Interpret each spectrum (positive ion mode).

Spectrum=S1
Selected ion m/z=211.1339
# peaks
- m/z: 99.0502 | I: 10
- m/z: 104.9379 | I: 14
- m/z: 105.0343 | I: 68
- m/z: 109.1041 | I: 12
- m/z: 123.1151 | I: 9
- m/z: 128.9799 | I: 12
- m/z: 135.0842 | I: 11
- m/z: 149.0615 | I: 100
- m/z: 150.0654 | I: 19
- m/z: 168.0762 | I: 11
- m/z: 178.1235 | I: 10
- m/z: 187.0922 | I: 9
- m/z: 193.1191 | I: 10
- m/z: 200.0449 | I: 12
Tentative composition C12H19O3+. This spectrum alone may not be enough to confirm it. Much of the strong signal is not assigned to this ion. Eluted at 5.7 min.

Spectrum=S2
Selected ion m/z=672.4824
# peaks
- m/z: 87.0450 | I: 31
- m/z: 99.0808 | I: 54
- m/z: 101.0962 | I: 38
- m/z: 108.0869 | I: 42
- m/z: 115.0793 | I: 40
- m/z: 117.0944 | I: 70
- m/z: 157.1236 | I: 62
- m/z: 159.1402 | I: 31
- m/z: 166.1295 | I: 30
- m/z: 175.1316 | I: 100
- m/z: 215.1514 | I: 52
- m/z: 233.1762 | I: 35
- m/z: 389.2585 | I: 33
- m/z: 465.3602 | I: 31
Small ions: 101.0962 C6H13O+, 99.0808 C6H11O+. Formula: undetermined. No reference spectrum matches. Eluted at 8.0 min.

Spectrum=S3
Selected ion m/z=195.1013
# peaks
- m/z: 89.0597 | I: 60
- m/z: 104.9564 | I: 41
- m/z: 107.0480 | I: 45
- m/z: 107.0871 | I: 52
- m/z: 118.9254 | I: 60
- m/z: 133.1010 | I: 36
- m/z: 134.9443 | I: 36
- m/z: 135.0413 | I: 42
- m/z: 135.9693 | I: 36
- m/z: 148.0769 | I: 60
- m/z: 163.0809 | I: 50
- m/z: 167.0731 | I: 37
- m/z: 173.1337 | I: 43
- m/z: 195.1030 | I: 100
Small ions: 133.1010 C10H13+, 89.0597 C4H9O2+. Possible markers: 89.0597 (polyethylene glycol unit). Formula: undetermined. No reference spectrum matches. Eluted at 5.5 min.

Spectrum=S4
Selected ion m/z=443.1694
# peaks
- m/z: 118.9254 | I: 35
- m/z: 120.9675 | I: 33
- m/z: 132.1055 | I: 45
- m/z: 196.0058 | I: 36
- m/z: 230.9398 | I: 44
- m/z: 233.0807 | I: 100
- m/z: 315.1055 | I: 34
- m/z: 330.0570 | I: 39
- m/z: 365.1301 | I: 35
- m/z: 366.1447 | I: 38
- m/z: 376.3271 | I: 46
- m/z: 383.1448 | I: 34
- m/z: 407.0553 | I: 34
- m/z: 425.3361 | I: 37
Tentative composition C22H28NaO8+. This scan alone may not settle the call. Much of the strong signal is not assigned to this ion. Eluted at 6.3 min.

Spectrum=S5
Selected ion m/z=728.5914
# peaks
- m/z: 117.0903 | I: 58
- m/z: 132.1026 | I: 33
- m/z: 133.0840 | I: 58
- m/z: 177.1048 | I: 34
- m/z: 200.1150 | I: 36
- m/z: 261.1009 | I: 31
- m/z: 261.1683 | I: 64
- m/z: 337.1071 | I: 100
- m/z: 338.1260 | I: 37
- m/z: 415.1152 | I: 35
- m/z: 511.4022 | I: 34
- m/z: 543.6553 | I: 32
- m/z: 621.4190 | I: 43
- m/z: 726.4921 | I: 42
Tentative composition C38H82NO11+. This scan alone may not settle the call. Eluted at 8.5 min.

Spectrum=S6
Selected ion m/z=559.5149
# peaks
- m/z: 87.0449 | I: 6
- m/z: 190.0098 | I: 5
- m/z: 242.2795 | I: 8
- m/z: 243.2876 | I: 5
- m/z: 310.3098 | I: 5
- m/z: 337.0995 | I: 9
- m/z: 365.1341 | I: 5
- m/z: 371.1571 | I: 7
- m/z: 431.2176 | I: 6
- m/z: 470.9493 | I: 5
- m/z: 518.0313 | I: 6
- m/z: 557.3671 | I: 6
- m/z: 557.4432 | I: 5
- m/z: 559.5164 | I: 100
Tentative composition C34H68N2NaO2+. This ion alone may not settle the call. Eluted at 9.1 min.

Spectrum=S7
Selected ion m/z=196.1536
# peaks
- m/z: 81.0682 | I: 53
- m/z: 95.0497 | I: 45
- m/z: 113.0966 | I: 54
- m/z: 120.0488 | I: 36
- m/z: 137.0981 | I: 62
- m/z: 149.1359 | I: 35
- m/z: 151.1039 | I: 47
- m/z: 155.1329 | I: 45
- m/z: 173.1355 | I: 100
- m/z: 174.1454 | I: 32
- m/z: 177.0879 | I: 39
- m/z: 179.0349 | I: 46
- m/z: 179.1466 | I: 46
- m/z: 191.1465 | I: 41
Formula: undetermined. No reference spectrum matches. Eluted at 5.5 min.

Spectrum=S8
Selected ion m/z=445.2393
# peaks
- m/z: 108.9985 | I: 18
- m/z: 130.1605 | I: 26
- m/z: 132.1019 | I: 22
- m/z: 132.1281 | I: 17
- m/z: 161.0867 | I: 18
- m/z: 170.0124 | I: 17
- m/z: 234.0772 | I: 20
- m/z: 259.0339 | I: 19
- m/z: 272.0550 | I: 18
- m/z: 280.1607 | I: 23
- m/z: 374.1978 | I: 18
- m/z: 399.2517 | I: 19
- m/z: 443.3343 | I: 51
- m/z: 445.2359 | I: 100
Small ions: 132.1019 C6H14NO2+. Formula: undetermined. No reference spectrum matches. Eluted at 9.0 min.

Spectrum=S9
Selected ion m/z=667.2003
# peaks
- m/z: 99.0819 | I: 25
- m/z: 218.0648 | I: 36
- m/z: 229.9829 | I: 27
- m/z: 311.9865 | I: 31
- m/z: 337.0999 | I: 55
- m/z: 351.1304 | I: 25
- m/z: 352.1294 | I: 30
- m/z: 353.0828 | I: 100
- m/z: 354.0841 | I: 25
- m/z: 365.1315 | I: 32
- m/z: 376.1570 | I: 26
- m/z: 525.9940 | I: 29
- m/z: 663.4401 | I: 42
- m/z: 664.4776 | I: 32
Tentative composition C32H36NaO14+. Eluted at 6.9 min.

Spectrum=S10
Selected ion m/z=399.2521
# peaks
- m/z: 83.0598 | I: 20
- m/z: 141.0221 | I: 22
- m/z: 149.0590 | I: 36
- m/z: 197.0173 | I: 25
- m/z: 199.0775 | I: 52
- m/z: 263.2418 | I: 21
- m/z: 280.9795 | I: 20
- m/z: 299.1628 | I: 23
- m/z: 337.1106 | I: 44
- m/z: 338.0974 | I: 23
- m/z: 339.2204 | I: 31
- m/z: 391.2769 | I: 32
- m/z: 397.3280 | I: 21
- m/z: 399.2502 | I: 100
Tentative composition C18H40O7P+. Much of the strong signal is not assigned to this ion. Eluted at 6.1 min.

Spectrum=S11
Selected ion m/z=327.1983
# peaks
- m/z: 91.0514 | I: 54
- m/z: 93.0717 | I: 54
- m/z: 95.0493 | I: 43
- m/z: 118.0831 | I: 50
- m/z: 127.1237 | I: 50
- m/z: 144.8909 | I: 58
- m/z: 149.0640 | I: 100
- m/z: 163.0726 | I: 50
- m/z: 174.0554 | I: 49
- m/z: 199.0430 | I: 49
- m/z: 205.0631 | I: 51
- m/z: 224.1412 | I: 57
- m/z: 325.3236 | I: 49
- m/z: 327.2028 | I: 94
Small ions: 95.0493 C6H7O+. Formula: undetermined. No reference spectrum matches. Eluted at 5.8 min.

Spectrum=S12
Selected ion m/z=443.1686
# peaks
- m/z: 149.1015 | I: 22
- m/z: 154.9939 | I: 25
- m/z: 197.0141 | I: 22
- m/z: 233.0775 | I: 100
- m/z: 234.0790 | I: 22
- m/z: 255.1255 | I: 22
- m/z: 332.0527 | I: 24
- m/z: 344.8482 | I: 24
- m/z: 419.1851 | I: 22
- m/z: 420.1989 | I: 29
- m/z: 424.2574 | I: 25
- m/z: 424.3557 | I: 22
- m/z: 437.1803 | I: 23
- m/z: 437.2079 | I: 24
Tentative composition C22H28NaO8+. Much of the strong signal is not assigned to this ion. Eluted at 5.7 min.

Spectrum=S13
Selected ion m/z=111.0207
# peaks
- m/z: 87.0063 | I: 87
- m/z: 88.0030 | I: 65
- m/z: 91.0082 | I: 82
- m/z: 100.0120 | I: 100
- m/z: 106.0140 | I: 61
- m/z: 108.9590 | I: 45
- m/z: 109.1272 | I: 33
Tentative composition C2H8O3P+. Much of the strong signal is not assigned to this ion. Eluted at 6.9 min.

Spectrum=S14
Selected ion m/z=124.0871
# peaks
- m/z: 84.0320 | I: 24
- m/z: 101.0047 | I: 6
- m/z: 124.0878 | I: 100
Tentative composition C6H10N3+. This scan alone may not settle the call. Eluted at 7.5 min.

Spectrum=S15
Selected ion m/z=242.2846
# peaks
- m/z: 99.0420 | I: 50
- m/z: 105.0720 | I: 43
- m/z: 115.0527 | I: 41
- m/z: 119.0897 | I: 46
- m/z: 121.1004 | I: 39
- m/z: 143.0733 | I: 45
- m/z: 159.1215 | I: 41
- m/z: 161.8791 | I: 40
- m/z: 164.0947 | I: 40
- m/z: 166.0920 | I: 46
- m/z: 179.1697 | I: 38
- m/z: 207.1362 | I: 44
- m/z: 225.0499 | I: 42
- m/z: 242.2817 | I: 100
Tentative composition C16H36N+. Much of the strong signal is not assigned to this ion. Eluted at 5.8 min.

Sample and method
Species: Homo sapiens
Acquired on: maXis
Study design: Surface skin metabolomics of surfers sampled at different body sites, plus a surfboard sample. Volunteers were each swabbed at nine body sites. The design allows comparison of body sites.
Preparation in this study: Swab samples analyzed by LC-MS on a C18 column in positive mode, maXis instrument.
Material: skin swab, foot
Method: C18 column, positive mode, maXis
Study: Surferbiome London
